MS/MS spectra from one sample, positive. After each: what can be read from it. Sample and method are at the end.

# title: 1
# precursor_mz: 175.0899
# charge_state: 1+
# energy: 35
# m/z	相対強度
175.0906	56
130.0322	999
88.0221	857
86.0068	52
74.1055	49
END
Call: Tentatively N,N-dimethylmorpholine-4-carbothioamide, CN(C)C(=S)N1CCOCC1 (C7H14N2OS, [M+H]+). Estimated probability 0.59. RT = 18.8 min.
Chance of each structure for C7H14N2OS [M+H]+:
- N,N-dimethylmorpholine-4-carbothioamide, CN(C)C(=S)N1CCOCC1: 59%
- none of these: 41%
Peak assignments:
- 86.0068 C3H4NS+ (loss of C4H11NO)
- 88.0221 C3H6NS+ (loss of C4H9NO)
- 130.0322 C5H8NOS+ (loss of C2H7N)
- 175.0906 C7H15N2OS+ (precursor)

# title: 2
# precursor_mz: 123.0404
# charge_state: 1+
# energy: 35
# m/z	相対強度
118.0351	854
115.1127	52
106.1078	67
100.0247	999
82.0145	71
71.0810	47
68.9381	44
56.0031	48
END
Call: Probably not a sample metabolite as such: magnesium adduct ion, MgC4H7N2O+. Estimated probability 0.89. RT = 18.8 min

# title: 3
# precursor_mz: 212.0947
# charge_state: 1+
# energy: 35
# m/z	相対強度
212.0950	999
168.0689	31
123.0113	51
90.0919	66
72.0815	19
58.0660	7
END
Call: The ion is C7H18NO4S+. Likely class: Organic sulfonic acids and derivatives. Estimated probability 1.00. RT = 18.8 min.
Chance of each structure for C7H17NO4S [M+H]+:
- C[N+](C)(CCO)CCCS(=O)(=O)[O-]: 30%
- none of these: 70%
Peak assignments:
- 58.0660 C3H8N+
- 72.0815 C4H10N+
- 90.0919 C4H12NO+
- 123.0113 C3H7O3S+ (loss of C4H11NO)
- 168.0689 C5H14NO3S+ (loss of C2H4O)
- 212.0950 C7H18NO4S+ (precursor)

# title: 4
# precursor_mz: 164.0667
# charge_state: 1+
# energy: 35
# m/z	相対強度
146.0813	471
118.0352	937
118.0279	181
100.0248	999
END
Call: Probably not a sample metabolite as such: magnesium adduct ion, MgC6H10N3O+. Estimated probability 0.65. RT = 18.9 min

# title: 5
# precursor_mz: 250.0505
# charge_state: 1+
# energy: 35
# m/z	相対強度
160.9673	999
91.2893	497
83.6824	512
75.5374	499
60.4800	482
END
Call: The ion is C7H17KNO4S+. Another ion of the same compound would help confirm this. Some main peaks are unassigned, so the spectrum may be mixed. RT = 18.9 min

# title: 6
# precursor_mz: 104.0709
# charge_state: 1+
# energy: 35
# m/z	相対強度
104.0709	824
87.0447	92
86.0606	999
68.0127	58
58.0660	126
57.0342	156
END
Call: Tentatively 3-aminoisobutanoic acid, CC(CN)C(=O)O (C4H9NO2, [M+H]+). Estimated probability 0.62. RT = 19.0 min.
Chance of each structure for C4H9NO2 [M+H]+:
- 3-aminoisobutanoic acid, CC(CN)C(=O)O: 62%
- none of these: 38%
Peak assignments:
- 57.0342 C3H5O+ (loss of CH5NO)
- 58.0660 C3H8N+ (loss of CH2O2)
- 86.0606 C4H8NO+ (loss of H2O)
- 87.0447 C4H7O2+ (loss of NH3)
- 104.0709 C4H10NO2+ (precursor)

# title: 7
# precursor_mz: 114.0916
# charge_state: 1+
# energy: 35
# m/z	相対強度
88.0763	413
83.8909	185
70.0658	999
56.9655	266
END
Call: The ion is C6H12NO+. Estimated probability 0.98. RT = 19.0 min.
Chance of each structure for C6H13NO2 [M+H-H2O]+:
- 4-(2-Hydroxyethyl)morpholine, OCCN1CCOCC1: 30%
- none of these: 70%
Peak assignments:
- 70.0658 C4H8N+ (loss of C2H4O)
- 88.0763 C4H10NO+ (loss of C2H2)

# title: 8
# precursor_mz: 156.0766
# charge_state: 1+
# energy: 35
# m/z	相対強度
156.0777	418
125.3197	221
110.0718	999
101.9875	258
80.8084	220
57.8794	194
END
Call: Likely histidine, NC(Cc1c[nH]cn1)C(=O)O (C6H9N3O2, [M+H]+). Likely class: Carboxylic acids and derivatives. This scan alone may not settle the call. Estimated probability 0.88. The spectrum may be mixed. RT = 19.0 min.
Chance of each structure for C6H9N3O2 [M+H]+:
- histidine, NC(Cc1c[nH]cn1)C(=O)O: 88%
- none of these: 12%
Peak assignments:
- 110.0718 C5H8N3+ histidine immonium
- 156.0777 C6H10N3O2+ (precursor)

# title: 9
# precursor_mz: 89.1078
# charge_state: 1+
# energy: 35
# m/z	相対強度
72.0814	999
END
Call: Likely Putrescine, NCCCCN (C4H12N2, [M+H]+). Likely class: Organonitrogen compounds. This scan alone may not settle the call. Estimated probability 0.83. RT = 19.0 min.
Chance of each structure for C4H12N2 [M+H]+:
- Putrescine, NCCCCN: 83%
- none of these: 17%
Peak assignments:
- 72.0814 C4H10N+ (loss of NH3)

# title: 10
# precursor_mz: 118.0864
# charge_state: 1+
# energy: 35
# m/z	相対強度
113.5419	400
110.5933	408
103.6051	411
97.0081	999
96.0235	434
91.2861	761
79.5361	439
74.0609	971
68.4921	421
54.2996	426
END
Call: The ion is C5H12NO2+. This scan alone may not settle the call. Some main peaks are unassigned, so the spectrum may be mixed. RT = 19.1 min

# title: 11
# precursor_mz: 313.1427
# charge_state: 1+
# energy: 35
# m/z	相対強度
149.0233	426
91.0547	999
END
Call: Likely Benzyl butyl phthalate, CCCCOC(=O)c1ccccc1C(=O)OCc1ccccc1 or a close isomer (C19H20O4, [M+H]+). Likely class: Benzene and substituted derivatives. Estimated probability 0.86. RT = 19.2 min.
Chance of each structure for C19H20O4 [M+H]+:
- Benzyl butyl phthalate, CCCCOC(=O)c1ccccc1C(=O)OCc1ccccc1: 86%
- none of these: 14%
Peak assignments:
- 91.0547 C7H7+
- 149.0233 C8H5O3+

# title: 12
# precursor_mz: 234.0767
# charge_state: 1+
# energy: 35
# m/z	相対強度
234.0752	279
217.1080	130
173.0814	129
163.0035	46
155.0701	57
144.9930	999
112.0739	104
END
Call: Tentatively C[N+](C)(CCO)CCCS(=O)(=O)[O-] (C7H17NO4S, [M+Na]+). Likely class: Organic sulfonic acids and derivatives. Estimated probability 0.59. RT = 19.2 min.
Chance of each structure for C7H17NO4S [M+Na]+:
- C[N+](C)(CCO)CCCS(=O)(=O)[O-]: 59%
- none of these: 41%
Peak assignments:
- 112.0739 C4H11NNaO+
- 144.9930 C3H6NaO3S+ (loss of C4H11NO)
- 163.0035 C3H8NaO4S+ (loss of C4H9N)
- 234.0752 C7H17NNaO4S+ (precursor)

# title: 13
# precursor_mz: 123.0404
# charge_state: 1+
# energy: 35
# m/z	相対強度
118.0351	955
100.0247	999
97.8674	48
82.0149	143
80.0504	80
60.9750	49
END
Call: Probably not a sample metabolite as such: magnesium adduct ion, MgC4H7N2O+. Estimated probability 0.90. RT = 19.2 min

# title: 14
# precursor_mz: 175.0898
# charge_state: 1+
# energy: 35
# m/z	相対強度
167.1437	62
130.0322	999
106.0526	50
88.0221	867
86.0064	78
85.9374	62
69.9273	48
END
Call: Tentatively N,N-dimethylmorpholine-4-carbothioamide, CN(C)C(=S)N1CCOCC1 (C7H14N2OS, [M+H]+). Estimated probability 0.58. RT = 19.2 min.
Chance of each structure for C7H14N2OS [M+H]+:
- N,N-dimethylmorpholine-4-carbothioamide, CN(C)C(=S)N1CCOCC1: 58%
- none of these: 42%
Peak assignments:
- 86.0064 C3H4NS+ (loss of C4H11NO)
- 88.0221 C3H6NS+ (loss of C4H9NO)
- 130.0322 C5H8NOS+ (loss of C2H7N)

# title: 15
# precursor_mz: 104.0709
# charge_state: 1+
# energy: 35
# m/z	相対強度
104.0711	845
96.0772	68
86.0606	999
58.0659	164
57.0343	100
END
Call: Tentatively 3-aminoisobutanoic acid, CC(CN)C(=O)O (C4H9NO2, [M+H]+). Estimated probability 0.62. RT = 19.3 min.
Chance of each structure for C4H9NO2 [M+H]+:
- 3-aminoisobutanoic acid, CC(CN)C(=O)O: 62%
- none of these: 38%
Peak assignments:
- 57.0343 C3H5O+ (loss of CH5NO)
- 58.0659 C3H8N+ (loss of CH2O2)
- 86.0606 C4H8NO+ (loss of H2O)
- 104.0711 C4H10NO2+ (precursor)

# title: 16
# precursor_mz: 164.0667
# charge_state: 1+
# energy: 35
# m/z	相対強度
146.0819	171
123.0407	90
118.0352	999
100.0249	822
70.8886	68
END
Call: Probably not a sample metabolite as such: magnesium adduct ion, MgC6H10N3O+. Estimated probability 0.87. RT = 19.3 min

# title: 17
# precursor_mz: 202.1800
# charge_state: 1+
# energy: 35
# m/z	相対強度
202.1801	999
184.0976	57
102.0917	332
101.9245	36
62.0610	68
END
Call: Likely 4-Hydroxy-1-(2-hydroxyethyl)-2,2,6,6-tetramethylpiperidine, CC1(C)CC(O)CC(C)(C)N1CCO (C11H23NO2, [M+H]+). Estimated probability 0.77. RT = 19.3 min.
Chance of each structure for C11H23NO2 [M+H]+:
- 4-Hydroxy-1-(2-hydroxyethyl)-2,2,6,6-tetramethylpiperidine, CC1(C)CC(O)CC(C)(C)N1CCO: 77%
- none of these: 23%
Peak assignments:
- 62.0610 C2H8NO+
- 102.0917 C5H12NO+
- 202.1801 C11H24NO2+ (precursor)

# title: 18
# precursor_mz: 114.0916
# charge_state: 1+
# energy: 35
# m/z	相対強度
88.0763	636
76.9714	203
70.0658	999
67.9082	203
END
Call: Ion C6H12NO+, likely [M+H]+ of C6H11NO; structure open. Estimated probability 0.75. RT = 19.4 min.
Chance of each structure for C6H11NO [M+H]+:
- 2,4,5-trimethyl-2,5-dihydro-1,3-oxazole, CC1=NC(C)OC1C: 26%
- none of these: 74%
Peak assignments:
- 70.0658 C4H8N+ (loss of C2H4O)
- 88.0763 C4H10NO+ (loss of C2H2)

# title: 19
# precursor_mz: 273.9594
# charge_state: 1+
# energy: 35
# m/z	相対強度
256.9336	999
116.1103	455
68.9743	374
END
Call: Ion formula probably C6H5KNO9+. This scan alone may not settle the call. Estimated probability 0.80. RT = 19.4 min.
Peak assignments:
- 68.9743 CH2KO+

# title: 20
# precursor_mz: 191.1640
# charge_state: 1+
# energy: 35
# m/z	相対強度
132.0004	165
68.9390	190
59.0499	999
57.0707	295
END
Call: Ion C10H23O3+, likely [M+H]+ of C10H22O3; structure open. Estimated probability 0.79. RT = 19.4 min.
Chance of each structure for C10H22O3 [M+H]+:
- 3-(3-butoxypropoxy)propan-1-ol, CCCCOCCCOCCCO (in silico): 10%
- CC(C)OCCCCOCCCO (in silico): 4%
- 1-(1-butoxypropan-2-yloxy)propan-2-ol, CCCCOCC(C)OCC(C)O: 3%
- none of these: 83%
Peak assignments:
- 57.0707 C4H9+
- 59.0499 C3H7O+

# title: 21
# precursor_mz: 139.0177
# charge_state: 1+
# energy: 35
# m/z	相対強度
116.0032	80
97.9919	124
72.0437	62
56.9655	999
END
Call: Probably not a sample metabolite as such: calcium adduct ion, CaC4H7N2O+. This scan alone may not settle the call. Estimated probability 0.90. RT = 19.4 min

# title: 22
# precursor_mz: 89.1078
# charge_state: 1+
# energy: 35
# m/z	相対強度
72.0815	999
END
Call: Likely Putrescine, NCCCCN (C4H12N2, [M+H]+). Likely class: Organonitrogen compounds. This scan alone may not settle the call. Estimated probability 0.83. RT = 19.4 min.
Chance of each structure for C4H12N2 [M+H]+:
- Putrescine, NCCCCN: 83%
- none of these: 17%
Peak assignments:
- 72.0815 C4H10N+ (loss of NH3)

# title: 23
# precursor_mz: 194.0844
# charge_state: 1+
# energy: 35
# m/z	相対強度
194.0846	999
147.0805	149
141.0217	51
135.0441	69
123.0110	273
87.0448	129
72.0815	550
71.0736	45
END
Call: Ion C7H16NO3S+, likely [M+H-H2O]+ of C7H17NO4S; structure open. This scan alone may not settle the call. Estimated probability 0.71. RT = 19.5 min.
Chance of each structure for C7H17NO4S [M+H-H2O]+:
- 3-[2-hydroxypropyl(methyl)amino]propane-1-sulfonic acid, CC(O)CN(C)CCCS(=O)(=O)O: 32%
- none of these: 68%
Peak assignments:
- 72.0815 C4H10N+
- 87.0448 C4H7O2+
- 123.0110 C3H7O3S+ (loss of C4H9N)
- 194.0846 C7H16NO3S+ (precursor)

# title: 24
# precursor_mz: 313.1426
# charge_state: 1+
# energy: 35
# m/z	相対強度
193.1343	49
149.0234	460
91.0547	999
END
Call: Likely Benzyl butyl phthalate, CCCCOC(=O)c1ccccc1C(=O)OCc1ccccc1 or a close isomer (C19H20O4, [M+H]+). Likely class: Benzene and substituted derivatives. Estimated probability 0.86. RT = 19.6 min.
Chance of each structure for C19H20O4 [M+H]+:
- Benzyl butyl phthalate, CCCCOC(=O)c1ccccc1C(=O)OCc1ccccc1: 86%
- none of these: 14%
Peak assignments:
- 91.0547 C7H7+
- 149.0234 C8H5O3+

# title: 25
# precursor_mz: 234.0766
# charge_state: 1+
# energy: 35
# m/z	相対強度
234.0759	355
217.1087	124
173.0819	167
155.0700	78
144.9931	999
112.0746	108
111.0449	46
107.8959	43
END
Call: Tentatively C[N+](C)(CCO)CCCS(=O)(=O)[O-] (C7H17NO4S, [M+Na]+). Likely class: Organic sulfonic acids and derivatives. Estimated probability 0.59. RT = 19.6 min.
Chance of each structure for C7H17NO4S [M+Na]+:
- C[N+](C)(CCO)CCCS(=O)(=O)[O-]: 59%
- none of these: 41%
Peak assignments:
- 111.0449 C6H7O2+
- 144.9931 C3H6NaO3S+ (loss of C4H11NO)
- 234.0759 C7H17NNaO4S+ (precursor)

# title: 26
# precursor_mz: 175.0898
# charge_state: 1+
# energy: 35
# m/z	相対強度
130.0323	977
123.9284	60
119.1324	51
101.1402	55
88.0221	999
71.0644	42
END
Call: Ion C7H15N2OS+, likely [M+H]+ of C7H14N2OS; structure open. Estimated probability 0.90. RT = 19.6 min.
Chance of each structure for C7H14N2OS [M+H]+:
- N,N-dimethylmorpholine-4-carbothioamide, CN(C)C(=S)N1CCOCC1: 11%
- none of these: 89%
Peak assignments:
- 88.0221 C3H6NS+ (loss of C4H9NO)
- 130.0323 C5H8NOS+ (loss of C2H7N)

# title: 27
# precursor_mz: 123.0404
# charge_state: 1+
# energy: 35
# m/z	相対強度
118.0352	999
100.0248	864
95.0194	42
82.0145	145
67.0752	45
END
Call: Probably not a sample metabolite as such: magnesium adduct ion, MgC4H7N2O+. Estimated probability 0.90. RT = 19.6 min

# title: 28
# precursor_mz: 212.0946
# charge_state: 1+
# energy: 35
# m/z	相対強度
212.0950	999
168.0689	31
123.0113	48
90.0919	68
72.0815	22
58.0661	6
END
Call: The ion is C7H18NO4S+. Likely class: Organic sulfonic acids and derivatives. Estimated probability 1.00. RT = 19.7 min.
Chance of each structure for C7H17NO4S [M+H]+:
- C[N+](C)(CCO)CCCS(=O)(=O)[O-]: 30%
- none of these: 70%
Peak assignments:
- 58.0661 C3H8N+
- 72.0815 C4H10N+
- 90.0919 C4H12NO+
- 123.0113 C3H7O3S+ (loss of C4H11NO)
- 168.0689 C5H14NO3S+ (loss of C2H4O)
- 212.0950 C7H18NO4S+ (precursor)

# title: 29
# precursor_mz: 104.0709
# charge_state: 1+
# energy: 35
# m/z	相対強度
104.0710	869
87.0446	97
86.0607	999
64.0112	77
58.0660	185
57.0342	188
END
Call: Tentatively 3-aminoisobutanoic acid, CC(CN)C(=O)O (C4H9NO2, [M+H]+). Estimated probability 0.62. RT = 19.7 min.
Chance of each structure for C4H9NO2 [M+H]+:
- 3-aminoisobutanoic acid, CC(CN)C(=O)O: 62%
- none of these: 38%
Peak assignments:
- 57.0342 C3H5O+ (loss of CH5NO)
- 58.0660 C3H8N+ (loss of CH2O2)
- 86.0607 C4H8NO+ (loss of H2O)
- 87.0446 C4H7O2+ (loss of NH3)
- 104.0710 C4H10NO2+ (precursor)

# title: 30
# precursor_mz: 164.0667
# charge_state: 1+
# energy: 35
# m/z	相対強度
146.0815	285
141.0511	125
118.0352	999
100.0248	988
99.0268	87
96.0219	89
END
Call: Probably not a sample metabolite as such: magnesium adduct ion, MgC6H10N3O+. Estimated probability 0.65. RT = 19.7 min

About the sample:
Species: Mus musculus
Acquired on: Thermo Q Exactive Orbitrap
Study design: Atlas of mouse fetal tissue metabolism from mid to late gestation in normal and diabetic (Akita) pregnancy, using 13C-glucose infusion of dams. Fetal brain and heart and maternal serum were compared across embryonic days and maternal genotype.
Sample: time: embryonic day 15; treatment: 13C-glucose infusion of dam for 3 hours; health: normal pregnancy (euglycemic); material: fetal brain; genotype: wild type dam
Study: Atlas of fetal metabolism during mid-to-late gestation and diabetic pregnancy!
